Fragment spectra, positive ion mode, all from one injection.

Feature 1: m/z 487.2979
375.173:100[C21H28O4P+ (loss of C8H16)] 319.110:19[C17H20O4P+ (loss of C12H24)] 431.236:15[C25H36O4P+ (loss of C4H8)]
Annotation: Tentatively CC(C)(C)c1cc2c(c(C(C)(C)C)c1)OP(=O)(O)Oc1c(cc(C(C)(C)C)cc1C(C)(C)C)C2 (C29H43O4P, [M+H]+). Likely class: Organic phosphoric acids and derivatives. RT 346 s.
Candidates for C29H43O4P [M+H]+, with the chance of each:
CC(C)(C)c1cc2c(c(C(C)(C)C)c1)OP(=O)(O)Oc1c(cc(C(C)(C)C)cc1C(C)(C)C)C2, p=0.54
CC(C)(C)c1ccc2c(C(C)(C)C)c1Cc1c(C(C)(C)C)ccc(c1C(C)(C)C)OP(=O)(O)O2, p=0.04
COP1(=O)Oc2c(cc(C(C)(C)C)cc2C(C)(C)C)-c2cc(C(C)(C)C)cc(C(C)(C)C)c2O1, p=0.04
CC(C)(C)c1cc2c(c(C(C)(C)C)c1)Cc1c(cc(C(C)(C)C)cc1C(C)(C)C)OP(=O)(O)O2, p=0.04
not listed, p=0.34

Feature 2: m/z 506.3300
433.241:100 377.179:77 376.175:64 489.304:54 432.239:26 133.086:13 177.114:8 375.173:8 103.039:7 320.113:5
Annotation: Ion formula probably C29H47NO4P+. What was isolated is the M+2 isotope of that ion. RT 359 s.

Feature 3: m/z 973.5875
487.236:100 375.254:54[C23H35O4+] 431.203:44[C31H27O2+] 319.160:11 263.111:5 488.045:4
Annotation: Ion formula probably C58H87O8P2+. This scan alone may not settle the call. RT 362 s.
Candidates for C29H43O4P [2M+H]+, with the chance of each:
CC(C)(C)c1cc2c(c(C(C)(C)C)c1)OP(=O)(O)Oc1c(cc(C(C)(C)C)cc1C(C)(C)C)C2, p=0.30
not listed, p=0.70

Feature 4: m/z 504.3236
375.173:100[C21H28O4P+ (loss of C8H19N)] 431.235:72[C25H36O4P+ (loss of C4H11N)] 487.298:22[C29H44O4P+ (loss of NH3)] 319.111:5[C17H20O4P+ (loss of C12H27N)]
Annotation: Ion formula probably C29H47NO4P+. RT 363 s.
Candidates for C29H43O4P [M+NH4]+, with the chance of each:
CC(C)(C)c1cc2c(c(C(C)(C)C)c1)OP(=O)(O)Oc1c(cc(C(C)(C)C)cc1C(C)(C)C)C2, p=0.47
not listed, p=0.53

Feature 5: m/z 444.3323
315.181:100[C16H27O6+ (piece *c1ccc(OCCOCCOCCOCCOCCO)cc1)] 133.086:79 165.091:73[C10H13O2+] 121.065:65[C8H9O+] 277.217:45 209.118:33[C12H17O3+] 233.190:32[C16H25O+ (piece *CCOc1ccc(C(C)(C)CC(C)(C)C)cc1)] 147.081:13[C10H11O+] 177.112:12 227.128:9[C12H19O4+]
Annotation: Likely CC(C)(C)CC(C)(C)c1ccc(OCCOCCOCCOCCOCCO)cc1 (C24H42O6, [M+NH4]+). Likely class: Benzene and substituted derivatives. RT 371 s.
Candidates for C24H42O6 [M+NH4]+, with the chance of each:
CC(C)(C)CC(C)(C)c1ccc(OCCOCCOCCOCCOCCO)cc1, p=0.71
CCCCCC(C)(C)c1ccc(OCCOCCOCCOCCOCCO)cc1, p=0.04
not listed, p=0.25

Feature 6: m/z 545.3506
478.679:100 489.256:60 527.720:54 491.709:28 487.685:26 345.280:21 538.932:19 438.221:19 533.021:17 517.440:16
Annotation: Ion formula probably C31H50N2O4P+. This ion alone may not settle the call. Much of the strong signal is not assigned to this ion. RT 372 s.

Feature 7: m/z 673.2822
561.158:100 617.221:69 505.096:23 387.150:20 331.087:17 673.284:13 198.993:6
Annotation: Mass differences fit C4H8 to 617.221. Formula candidates: C33H46NaO13+ 0.31. RT 375 s.

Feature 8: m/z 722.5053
133.086:100[C6H13O3+] 291.233:82[C19H31O2+] 247.206:64[C17H27O+] 177.113:23[C8H17O4+] 121.065:17[C8H9O+] 165.091:17[C10H13O2+] 147.081:14[C10H11O+] 149.096:9[C10H13O+] 273.222:9[C19H29O+] 131.071:8[C6H11O3+]
Annotation: Tentatively CCCCCCCCCc1ccc(OCCOCCOCCOCCOCCOCCOCCOCCOCCOCCOCCO)cc1 or a related isomer (C37H68O12, [M+NH4]+). Likely class: Phenol ethers. RT 381 s.
Candidates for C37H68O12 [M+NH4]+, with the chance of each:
CCCCCCCCCc1ccc(OCCOCCOCCOCCOCCOCCOCCOCCOCCOCCOCCO)cc1, p=0.39
CCCCCCC(C)(C)c1ccc(OCCOCCOCCOCCOCCOCCOCCOCCOCCOCCOCCO)cc1, p=0.05
CCC(C)CCC(CC)c1ccc(OCCOCCOCCOCCOCCOCCOCCOCCOCCOCCOCCO)cc1, p=0.05
CCCCCC(C)(CC)c1ccc(OCCOCCOCCOCCOCCOCCOCCOCCOCCOCCOCCO)cc1, p=0.04
not listed, p=0.47

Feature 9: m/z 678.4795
133.086:100[C6H13O3+] 291.233:85[C19H31O2+] 247.206:60[C17H27O+] 177.113:24[C8H17O4+] 165.091:21[C10H13O2+] 121.065:20[C8H9O+] 147.081:16[C10H11O+] 209.118:8[C12H17O3+] 273.222:8[C19H29O+] 149.096:8[C10H13O+]
Annotation: Tentatively CCCCCCCCCc1ccc(OCCOCCOCCOCCOCCOCCOCCOCCOCCOCCO)cc1 or a related isomer (C35H64O11, [M+NH4]+). Likely class: Phenol ethers. RT 382 s.
Candidates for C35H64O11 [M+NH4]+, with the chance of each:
CCCCCCCCCc1ccc(OCCOCCOCCOCCOCCOCCOCCOCCOCCOCCO)cc1, p=0.34
CC(C)CC(C)CC(C)c1ccc(OCCOCCOCCOCCOCCOCCOCCOCCOCCOCCO)cc1, p=0.06
CCC(C)CCC(CC)c1ccc(OCCOCCOCCOCCOCCOCCOCCOCCOCCOCCO)cc1, p=0.06
CCCCCCC(C)(C)c1ccc(OCCOCCOCCOCCOCCOCCOCCOCCOCCOCCO)cc1, p=0.04
CC(C)CCCCCCc1ccc(OCCOCCOCCOCCOCCOCCOCCOCCOCCOCCO)cc1, p=0.03
not listed, p=0.47

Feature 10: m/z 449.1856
117.010:100 243.019:86[C6H13O6P2+] 147.021:53[C5H8O3P+] 165.032:23[C5H10O4P+] 213.008:18[C5H11O5P2+] 417.160:18[C19H31O6P2+ (loss of CH4O)] 361.098:16[C15H23O6P2+ (loss of C5H12O)] 179.047:16[C6H12O4P+] 149.037:14[C5H10O3P+] 353.189:8[C19H30O4P+ (loss of CH5O3P)]
Annotation: Ion formula probably C20H35O7P2+. RT 385 s.

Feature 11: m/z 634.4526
133.086:100[C6H13O3+] 291.233:89[C19H31O2+] 247.206:59[C17H27O+] 165.091:27[C10H13O2+] 177.113:26[C8H17O4+] 121.065:21[C8H9O+] 147.081:14[C10H11O+] 209.118:10[C12H17O3+] 273.222:7[C19H29O+] 131.071:6[C6H11O3+]
Annotation: Tentatively Nonoxynol-9, CCCCCCCCCc1ccc(OCCOCCOCCOCCOCCOCCOCCOCCOCCO)cc1 (C33H60O10, [M+NH4]+). Likely class: Phenol ethers. RT 389 s.
Candidates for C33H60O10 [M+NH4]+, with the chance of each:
Nonoxynol-9, CCCCCCCCCc1ccc(OCCOCCOCCOCCOCCOCCOCCOCCOCCO)cc1, p=0.52
CCC(C)CCC(CC)c1ccc(OCCOCCOCCOCCOCCOCCOCCOCCOCCO)cc1, p=0.07
CCC(C)CC(C)(CC)c1ccc(OCCOCCOCCOCCOCCOCCOCCOCCOCCO)cc1, p=0.06
CCCCCCC(C)(C)c1ccc(OCCOCCOCCOCCOCCOCCOCCOCCOCCO)cc1, p=0.05
not listed, p=0.30

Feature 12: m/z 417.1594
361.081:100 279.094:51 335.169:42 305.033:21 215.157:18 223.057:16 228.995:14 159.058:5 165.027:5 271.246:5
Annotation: Ion formula probably C19H31O6P2+. This scan alone may not settle the call. RT 391 s.

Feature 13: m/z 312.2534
183.102:100[C10H15O3+ (loss of C8H19N)] 121.065:36[C8H9O+ (loss of C10H25NO2)] 165.091:19[C10H13O2+ (loss of C8H21NO)] 95.049:6[C6H7O+]
Annotation: Tentatively NP-40, CC(C)(C)CC(C)(C)c1ccc(OCCOCCO)cc1 (C18H30O3, [M+NH4]+). RT 391 s.
Candidates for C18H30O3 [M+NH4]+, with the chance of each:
NP-40, CC(C)(C)CC(C)(C)c1ccc(OCCOCCO)cc1, p=0.55
not listed, p=0.45

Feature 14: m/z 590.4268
133.086:100 291.233:88[C19H31O2+] 247.207:53[C17H27O+] 165.092:34[C10H13O2+] 177.113:24 121.065:23[C8H9O+] 209.118:14[C12H17O3+] 147.081:13[C10H11O+] 273.222:7[C19H29O+] 447.260:7[C22H39O9+ (loss of C9H21N)]
Annotation: Tentatively CCCCCCCCCc1ccc(OCCOCCOCCOCCOCCOCCOCCOCCO)cc1 or a related isomer (C31H56O9, [M+NH4]+). RT 394 s.
Candidates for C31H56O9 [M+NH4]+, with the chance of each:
CCCCCCCCCc1ccc(OCCOCCOCCOCCOCCOCCOCCOCCO)cc1, p=0.32
CCCCCCC(C)(C)c1ccc(OCCOCCOCCOCCOCCOCCOCCOCCO)cc1, p=0.06
CCC(C)CCC(CC)c1ccc(OCCOCCOCCOCCOCCOCCOCCOCCO)cc1, p=0.04
CCCCC(CCCC)c1ccc(OCCOCCOCCOCCOCCOCCOCCOCCO)cc1, p=0.04
CCCCCC(C)(CC)c1ccc(OCCOCCOCCOCCOCCOCCOCCOCCO)cc1, p=0.03
not listed, p=0.51

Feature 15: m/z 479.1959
273.030:100[C7H15O7P2+] 117.010:55 127.016:50[C2H8O4P+] 147.021:43[C5H8O3P+] 179.047:30[C6H12O4P+] 243.019:27[C6H13O6P2+] 209.058:21[C7H14O5P+] 353.189:18[C19H30O4P+ (loss of C2H7O4P)] 479.197:18[C21H37O8P2+ (precursor)] 227.069:13
Annotation: Ion C21H37O8P2+, likely [M+H]+ of C21H36O8P2; structure open. RT 397 s.
Candidates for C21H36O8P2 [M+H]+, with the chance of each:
COP(=O)(OC)OCC1(CO)COP(Oc2ccc(C(C)(C)C)cc2C(C)(C)C)OC1 (in silico), p=0.13
not listed, p=0.87

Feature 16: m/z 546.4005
133.086:100 291.233:85[C19H31O2+] 247.207:53[C17H27O+] 165.092:46[C10H13O2+] 121.065:36[C8H9O+] 177.113:24 209.118:21[C12H17O3+] 403.234:18[C20H35O8+ (loss of C9H21N)] 147.081:13[C10H11O+] 335.259:6
Annotation: Tentatively CCCCCCCCCc1ccc(OCCOCCOCCOCCOCCOCCOCCO)cc1 or a related isomer (C29H52O8, [M+NH4]+). RT 398 s.
Candidates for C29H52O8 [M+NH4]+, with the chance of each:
CCCCCCCCCc1ccc(OCCOCCOCCOCCOCCOCCOCCO)cc1, p=0.21
CCCCCCC(C)(C)c1ccc(OCCOCCOCCOCCOCCOCCOCCO)cc1, p=0.17
not listed, p=0.62

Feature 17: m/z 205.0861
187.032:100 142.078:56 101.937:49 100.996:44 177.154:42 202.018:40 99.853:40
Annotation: Ion formula probably C12H13O3+. This scan alone may not settle the call. RT 405 s.

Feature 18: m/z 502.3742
133.086:100 291.233:79 165.092:70[C10H13O2+] 121.065:53[C8H9O+] 247.206:50[C17H27O+] 359.207:47[C18H31O7+ (loss of C9H21N)] 209.118:30[C12H17O3+] 177.113:23 147.081:14[C10H11O+] 271.155:9[C14H23O5+]
Annotation: Tentatively CCCCCCCCCc1ccc(OCCOCCOCCOCCOCCOCCO)cc1 or a related isomer (C27H48O7, [M+NH4]+). Likely class: Benzene and substituted derivatives. RT 405 s.
Candidates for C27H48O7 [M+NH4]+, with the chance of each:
CCCCCCCCCc1ccc(OCCOCCOCCOCCOCCOCCO)cc1, p=0.37
CCCCCCC(C)(C)c1ccc(OCCOCCOCCOCCOCCOCCO)cc1, p=0.29
CCC(C)CCC(CC)c1ccc(OCCOCCOCCOCCOCCOCCO)cc1, p=0.04
not listed, p=0.30

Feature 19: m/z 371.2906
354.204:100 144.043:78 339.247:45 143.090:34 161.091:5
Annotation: Composition C20H39N2O4+; not identified further. This scan alone may not settle the call. Much of the strong signal is not assigned to this ion. RT 412 s.

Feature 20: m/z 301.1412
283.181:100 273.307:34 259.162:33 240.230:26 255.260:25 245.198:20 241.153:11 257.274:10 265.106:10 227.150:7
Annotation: Composition C16H22NaO4+; not identified further. This ion alone may not settle the call. RT 415 s.

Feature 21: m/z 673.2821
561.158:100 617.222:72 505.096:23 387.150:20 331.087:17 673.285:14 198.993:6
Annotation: Mass differences fit C4H8 to 617.222. Formula candidates: C33H46NaO13+ 0.23; C26H51NaO16P+ 0.09. RT 419 s.

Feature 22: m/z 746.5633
133.086:100[C6H13O3+] 177.113:24[C8H17O4+] 131.071:5[C6H11O3+]
Annotation: Tentatively CCCCCCCCCCCCCOCCOCCOCCOCCOCCOCCOCCOCCOCCOCCOCCOCCO or a related isomer (C37H76O13, [M+NH4]+). Likely class: Organooxygen compounds. RT 427 s.
Candidates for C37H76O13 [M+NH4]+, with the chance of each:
CCCCCCCCCCCCCOCCOCCOCCOCCOCCOCCOCCOCCOCCOCCOCCOCCO, p=0.35
CC(C)CCCCCCCCCCOCCOCCOCCOCCOCCOCCOCCOCCOCCOCCOCCOCCO, p=0.06
not listed, p=0.59

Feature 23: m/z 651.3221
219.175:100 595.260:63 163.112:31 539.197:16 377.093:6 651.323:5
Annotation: Mass differences fit C4H8 to 595.260. Formula candidates: C30H51O15+ 0.85. Top candidate: [M+H]+ of C30H50O15. Under C30H51O15+: assigned ions: 595.260 C26H43O15+, 539.197 C22H35O15+, 377.093 C11H21O14+, 219.175 C15H23O+, 163.112 C11H15O+. RT 430 s.

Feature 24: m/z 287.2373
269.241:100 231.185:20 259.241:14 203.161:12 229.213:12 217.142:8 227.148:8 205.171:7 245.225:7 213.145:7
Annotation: Ion formula probably C20H31O+. This scan alone may not settle the call. Much of the strong signal is not assigned to this ion. RT 433 s.

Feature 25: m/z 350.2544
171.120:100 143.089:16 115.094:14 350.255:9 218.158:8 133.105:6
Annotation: Formula candidates: C18H40NOS2+ 0.15. RT 439 s.

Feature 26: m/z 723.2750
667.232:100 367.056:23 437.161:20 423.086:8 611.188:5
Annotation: Formula candidates: C40H44NaO11+ 0.15. RT 443 s.

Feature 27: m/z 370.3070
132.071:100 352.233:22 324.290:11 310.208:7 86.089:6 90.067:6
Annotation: Composition C20H40N3O3+; not identified further. This scan alone may not settle the call. Much of the strong signal is not assigned to this ion. RT 448 s.

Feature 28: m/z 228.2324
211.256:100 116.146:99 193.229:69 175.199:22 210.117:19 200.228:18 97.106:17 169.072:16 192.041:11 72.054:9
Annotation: Ion formula probably C14H30NO+. RT 450 s.

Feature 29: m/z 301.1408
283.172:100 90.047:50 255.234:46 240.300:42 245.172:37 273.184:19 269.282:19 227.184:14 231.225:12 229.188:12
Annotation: Composition C16H22NaO4+; not identified further. This ion alone may not settle the call. RT 454 s.

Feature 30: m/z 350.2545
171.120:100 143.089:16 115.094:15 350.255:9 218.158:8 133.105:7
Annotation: Formula candidates: C18H40NOS2+ 0.15. RT 464 s.

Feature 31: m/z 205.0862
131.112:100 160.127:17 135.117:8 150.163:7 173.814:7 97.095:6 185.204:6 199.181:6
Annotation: Ion formula probably C12H13O3+. This scan alone may not settle the call. RT 467 s.

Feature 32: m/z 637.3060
581.244:100[C29H43O8P2+ (loss of C4H8)] 525.182:38[C25H35O8P2+ (loss of C8H16)] 393.088:16[C15H23O8P2+] 637.308:13[C33H51O8P2+ (precursor)] 337.025:7[C11H15O8P2+] 469.119:5[C21H27O8P2+ (loss of C12H24)]
Annotation: Ion formula probably C33H51O8P2+. This ion alone may not settle the call. RT 470 s.

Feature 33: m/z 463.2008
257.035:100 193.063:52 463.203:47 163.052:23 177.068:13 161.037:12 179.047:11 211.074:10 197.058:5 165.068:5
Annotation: Formula candidates: C21H37O7P2+ 0.23. RT 479 s.

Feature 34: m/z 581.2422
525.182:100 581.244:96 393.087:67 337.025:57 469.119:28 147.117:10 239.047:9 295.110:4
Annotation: Mass differences fit C4H8 to 525.182. Small ions: 147.117 C11H15+. Formula candidates: C23H42NaO15+ 0.31; C29H43O8P2+ 0.15. RT 482 s.

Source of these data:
Species: Homo sapiens
Mass spectrometer: LTQ Velos ETD
Study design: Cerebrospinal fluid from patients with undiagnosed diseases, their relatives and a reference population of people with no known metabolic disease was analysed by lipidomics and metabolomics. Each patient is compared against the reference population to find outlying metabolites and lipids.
Sample: method: LC-MS/MS lipidomics, positive mode; material: cerebrospinal fluid; clinical group: reference population, no known metabolic disease
Study: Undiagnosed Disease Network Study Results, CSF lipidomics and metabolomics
